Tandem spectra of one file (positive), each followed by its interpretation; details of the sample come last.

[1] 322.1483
strong (>30%): 322.1490 [C13H24NO8+ precursor]
medium (5-30%): 267.1333 218.1388 [C10H20NO4+] 86.0965 [C5H12N+] 221.1285 148.1353 70.0653 [C4H8N+] 72.0810 [C4H10N+]
weak (<5%): 84.0808 [C5H10N+] 262.1282 [C11H20NO6+ (C2H4O2 lost)] 108.0444 [C6H6NO+] 268.1367 232.1546 [C11H22NO4+ (C2H2O4 lost)] 222.1353 [C9H20NO5+] 60.0817 [C3H10N+] 73.0294 [C3H5O2+] 116.0719 84.0453 [C4H6NO+] 110.0725 130.0880 74.0609 [C3H8NO+] 132.1037
Result: Ion C13H24NO8+, likely [M]+ of C13H24NO8; structure open. Retention time: 0.8 min.
Structure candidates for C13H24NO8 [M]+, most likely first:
  0.15 C[N+](C)(C)CCOCCOC(=O)CC(O)(CC(=O)O)C(=O)O (in silico)
  0.85 other

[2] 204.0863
strong (>30%): 138.0551 [C7H8NO2+ (CH6O3 lost)] 126.0551 [C6H8NO2+ (C2H6O3 lost)] 144.0657 [C6H10NO3+ (C2H4O2 lost)] 86.0964 [C5H12N+] 84.0444 [C4H6NO+]
medium (5-30%): 186.0584 132.1020 [C6H14NO2+ (C2O3 lost)] 60.0448 [C2H6NO+] 168.0655 [C8H10NO3+ (2 H2O lost)] 186.0761 [C8H12NO4+ (H2O lost)] 98.0600 [C5H8NO+] 82.0652 [C5H8N+] 96.0443 [C5H6NO+] 116.0706 [C5H10NO2+ (C3H4O3 lost)] 139.0586 72.0810 [C4H10N+] 140.0530 70.0654 [C4H8N+] 84.0809 [C5H10N+] 204.0867 [C8H14NO5+ precursor] 118.0865 [C5H12NO2+ (C3H2O3 lost)] 159.1126
Result: Tentatively N-acetylglucosamine, CC(=O)NC1C(O)OC(CO)C(O)C1O or a related isomer (C8H15NO6, [M+H-H2O]+). Retention time: 0.8 min.
Structure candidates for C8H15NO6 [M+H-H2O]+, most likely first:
  0.17 N-acetylglucosamine, CC(=O)NC1C(O)OC(CO)C(O)C1O
  0.05 N-Acetyl-D-Mannosamine, CC(=O)NC(C=O)C(O)C(O)C(O)CO
  0.04 CC(=O)NC1C(O)C(O)OC(CO)C1O
  0.74 other

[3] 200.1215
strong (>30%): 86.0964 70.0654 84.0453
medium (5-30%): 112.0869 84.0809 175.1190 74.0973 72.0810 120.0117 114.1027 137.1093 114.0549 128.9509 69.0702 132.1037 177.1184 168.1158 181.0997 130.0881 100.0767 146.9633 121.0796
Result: By mass alone: 86.0964 C5H12N+, 84.0809 C5H10N+, 74.0973 C4H12N+, 72.0810 C4H10N+, 70.0654 C4H8N+, 69.0702 C5H9+. Possible markers: 86.0964 (leucine or isoleucine immonium), 84.0809 (lysine or pipecolate immonium), 70.0654 (proline immonium). No formula scored well. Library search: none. Retention time: 0.8 min.

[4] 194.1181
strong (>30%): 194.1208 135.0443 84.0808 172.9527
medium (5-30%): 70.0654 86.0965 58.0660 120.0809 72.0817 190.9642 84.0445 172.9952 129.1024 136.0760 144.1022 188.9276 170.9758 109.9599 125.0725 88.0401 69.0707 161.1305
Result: Precursor loses C3H9N to 135.0443. By mass alone: 120.0809 C8H10N+, 88.0401 C3H6NO2+, 86.0965 C5H12N+, 84.0808 C5H10N+, 84.0445 C4H6NO+, 72.0817 C4H10N+, 70.0654 C4H8N+, 69.0707 C5H9+, 58.0660 C3H8N+. Possible markers: 120.0809 (phenylalanine immonium), 86.0965 (leucine or isoleucine immonium), 84.0808 (lysine or pipecolate immonium). No formula scored well. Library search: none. Retention time: 0.8 min.

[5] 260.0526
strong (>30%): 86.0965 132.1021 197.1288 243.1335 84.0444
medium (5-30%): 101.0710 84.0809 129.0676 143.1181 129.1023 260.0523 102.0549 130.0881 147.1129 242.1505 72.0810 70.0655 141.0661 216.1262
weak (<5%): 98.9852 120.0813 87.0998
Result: By mass alone: 102.0549 C4H8NO2+, 101.0710 C4H9N2O+, 84.0444 C4H6NO+, 72.0810 C4H10N+, 70.0655 C4H8N+. Possible markers: 84.0444 (glutamate or glutamine fragment). No formula scored well. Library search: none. Retention time: 0.8 min.

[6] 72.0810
strong (>30%): 55.0547 [C4H7+ (NH3 lost)] 72.0810 [C4H10N+ precursor]
medium (5-30%): 59.5215 57.0577
weak (<5%): 68.5267 56.0499 56.0580 58.0417 58.9982
Result: Composition C4H10N+; not identified further. May be an in-source fragment. Retention time: 0.8 min.

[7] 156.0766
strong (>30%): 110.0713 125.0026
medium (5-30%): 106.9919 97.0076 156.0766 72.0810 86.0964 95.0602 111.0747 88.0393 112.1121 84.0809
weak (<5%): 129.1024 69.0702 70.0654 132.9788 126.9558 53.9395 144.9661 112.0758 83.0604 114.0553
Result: Likely histidine, NC(Cc1c[nH]cn1)C(=O)O (C6H9N3O2, [M+H]+). Retention time: 0.8 min.

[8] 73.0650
strong (>30%): 55.0547 [C4H7+ (H2O lost)]
medium (5-30%): 73.0650 [C4H9O+ precursor] 56.0499 59.5215 71.0293 57.0577 56.0580
weak (<5%): 68.5266 57.0339 58.0417
Result: Ion C4H9O+, likely [M+H]+ of C4H8O; structure open. Likely class: Organooxygen compounds. Retention time: 0.8 min.
Structure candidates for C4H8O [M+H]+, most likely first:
  0.39 2-methylpropanal, CC(C)C=O
  0.11 Butanone, CCC(C)=O
  0.50 other

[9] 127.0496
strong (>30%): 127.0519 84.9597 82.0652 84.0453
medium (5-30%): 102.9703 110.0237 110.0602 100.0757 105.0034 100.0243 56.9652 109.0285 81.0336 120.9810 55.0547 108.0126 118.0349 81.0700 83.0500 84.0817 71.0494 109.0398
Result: Precursor loses NH3 to 110.0237. By mass alone: 110.0237 C5H4NO2+, 84.0453 C4H6NO+, 83.0500 C5H7O+, 55.0547 C4H7+. Possible markers: 84.0453 (glutamate or glutamine fragment). No formula scored well. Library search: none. Retention time: 0.8 min.

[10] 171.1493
strong (>30%): 171.1492 [C9H19N2O+ precursor] 89.0709 [C3H9N2O+ (C6H10 lost)] 72.0446 [C3H6NO+ (C6H13N lost)] 148.9771 70.0654 [C4H8N+] 86.0973 [C5H12N+ (C4H7NO lost)] 128.9509
medium (5-30%): 146.9614 130.9664 116.0721 72.0809 [C4H10N+ (C5H9NO lost)] 83.0856 [C6H11+ (C3H8N2O lost)] 150.0145 123.9457 84.0809 [C5H10N+ (C4H9NO lost)] 125.9613 105.9360 128.0233 55.0551 [C4H7+] 90.9486 122.0197 126.0917 [C7H12NO+ (C2H7N lost)]
Result: Ion C9H19N2O+, likely [M+H]+ of C9H18N2O; structure open. Retention time: 0.9 min.
Structure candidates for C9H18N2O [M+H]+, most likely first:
  0.06 3-Cyclohexyl-1,1-dimethylurea, CN(C)C(=O)NC1CCCCC1
  0.04 3-butyl-2,3,6,7-tetrahydro-1,4-oxazepin-5-amine, CCCCC1COCCC(N)=N1
  0.03 3-amino-N-(1-ethylcyclobutyl)propanamide, CCC1(NC(=O)CCN)CCC1
  0.87 other

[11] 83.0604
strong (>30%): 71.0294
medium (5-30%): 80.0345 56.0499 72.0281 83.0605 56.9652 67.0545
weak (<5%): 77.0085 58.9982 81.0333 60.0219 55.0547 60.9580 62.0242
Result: Best ion formula, uncertain: C4H7N2+. The call may need more than this one scan. Much of the strong signal is not assigned to this ion. Retention time: 0.9 min.

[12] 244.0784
strong (>30%): 244.0788 [C8H15NNaO6+ precursor] 86.0965 [C5H12N+] 70.0654 [C4H8N+] 84.0809 [C5H10N+] 72.0810 [C4H10N+] 112.0506
medium (5-30%): 228.0686 116.0706 [C5H10NO2+] 84.0445 [C4H6NO+] 129.1024 132.1021 [C6H14NO2+] 113.0346 226.0685 [C8H13NNaO5+ (H2O lost)] 227.1061 147.1147 120.0809 182.0636 140.1072 130.0863 [C6H12NO2+] 87.0553 210.0590 133.0320
Result: Best ion formula, uncertain: C8H15NNaO6+. A better scan would help confirm this. Retention time: 0.9 min.
Structure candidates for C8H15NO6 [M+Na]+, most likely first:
  0.11 N-acetylglucosamine, CC(=O)NC1C(O)OC(CO)C(O)C1O
  0.03 N-Acetyl-D-Mannosamine, CC(=O)NC(C=O)C(O)C(O)C(O)CO
  0.86 other

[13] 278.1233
strong (>30%): 136.0759 [C8H10NO+] 116.0707 [C5H10NO2+] 278.1230 [C11H20NO7+ precursor] 70.0654 [C4H8N+]
medium (5-30%): 86.0965 [C5H12N+] 262.1285 173.0447 [C7H9O5+] 120.0809 [C8H10N+] 84.0809 [C5H10N+] 155.0341 72.0810 [C4H10N+] 177.1024 73.0287 [C3H5O2+] 219.0503 [C8H11O7+ (C3H9N lost)] 216.1234 [C10H18NO4+ (CH2O3 lost)] 244.1174 130.0864 [C6H12NO2+] 60.0817 [C3H10N+] 85.0286 [C4H5O2+] 201.0428 119.0494 [C8H7O+] 149.0257
Result: Best ion formula, uncertain: C11H20NO7+. Retention time: 0.9 min.

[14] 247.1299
strong (>30%): 86.0965 [C5H12N+] 116.0707 [C5H10NO2+] 104.0529 72.0810 [C4H10N+]
medium (5-30%): 132.1022 [C6H14NO2+] 70.0654 [C4H8N+] 56.0499 [C3H6N+] 134.0815 [C5H12NO3+] 230.1028 [C10H16NO5+ (NH3 lost)] 84.0808 [C5H10N+] 118.0863 [C5H12NO2+] 84.0444 [C4H6NO+] 228.0693 74.0609 [C3H8NO+] 87.0553 [C3H7N2O+] 129.1023 [C6H13N2O+] 69.0707 [C5H9+] 120.0824 187.1108 124.0885 229.1225 61.0115
Result: Tentatively Asp-Ile, CCC(C)C(NC(=O)C(N)CC(=O)O)C(=O)O or a related isomer (C10H18N2O5, [M+H]+). Likely class: Carboxylic acids and derivatives. Retention time: 0.9 min.
Structure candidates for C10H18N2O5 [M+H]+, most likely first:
  0.59 Asp-Ile, CCC(C)C(NC(=O)C(N)CC(=O)O)C(=O)O
  0.11 aspartylleucine, CC(C)CC(NC(=O)C(N)CC(=O)O)C(=O)O
  0.30 other

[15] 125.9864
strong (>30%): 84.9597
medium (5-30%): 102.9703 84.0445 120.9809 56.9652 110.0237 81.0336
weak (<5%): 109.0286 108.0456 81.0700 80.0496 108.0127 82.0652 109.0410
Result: Probably not a sample metabolite as such: calcium adduct ion, CaC3H4NO2+. Retention time: 0.9 min.

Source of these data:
Sample origin: Mus musculus
MS platform: Q-Exactive
Study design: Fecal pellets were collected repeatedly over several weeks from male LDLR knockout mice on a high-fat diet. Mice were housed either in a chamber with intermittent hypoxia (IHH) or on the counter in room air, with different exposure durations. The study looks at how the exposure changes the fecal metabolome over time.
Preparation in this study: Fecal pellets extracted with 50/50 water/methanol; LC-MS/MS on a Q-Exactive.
Treatment: room air control
Setting: On counter
Dose: 8 weeks
Extract: 50/50 water/methanol
Time: collection 15
Cage: 4
Medium: high-fat diet
Genotype: LDLR knockout
Latitude and longitude as deposited: 32.84 N, 117.26 W
Material: feces
Data set: Mouse Fecal Metabolites
